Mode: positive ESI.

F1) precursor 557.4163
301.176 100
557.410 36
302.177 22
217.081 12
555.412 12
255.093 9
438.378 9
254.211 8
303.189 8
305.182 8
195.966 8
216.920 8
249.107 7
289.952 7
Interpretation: Not annotated. It comes off at 503 s.

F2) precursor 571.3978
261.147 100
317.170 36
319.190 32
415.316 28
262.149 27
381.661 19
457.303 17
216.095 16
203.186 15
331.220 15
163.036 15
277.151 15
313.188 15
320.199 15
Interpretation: No annotation. It comes off at 505 s.

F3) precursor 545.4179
261.146 100 C14H22NaO3+
545.416 31 precursor
262.149 16
145.102 5
Interpretation: Likely formula C32H58O5 ([M+Na]+, ion C32H58NaO5+). It comes off at 505 s.
Candidates for C32H58O5 [M+Na]+, with the chance of each: CCCCCCCCCCCCCCCCCC(=O)OC1CCC(C)C23OC(C)C(CC(O)C12C)C3O (in silico) (0.04); CCCCCCCCCCCCCCCCCC(=O)OC1CCC(O)C2CC(=O)OC(C)CCCCC12 (in silico) (0.03); CCCCCCCCCCCCCCCCCOC1OC2OC3(C)CCC4C(C)CCC(C1C)C24OO3 (in silico) (0.03); something else (0.90)

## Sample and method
Source given for the study: Homo sapiens
Mass spectrometer: maXis
Study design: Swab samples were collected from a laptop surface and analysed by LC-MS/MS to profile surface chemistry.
Preparation in this study: Swabs of laptop surface extracted and analysed by LC-MS/MS on a Bruker maXis instrument.
Setting: laptop surface
Material: laptop surface swab
Dataset: laptop v3
Repository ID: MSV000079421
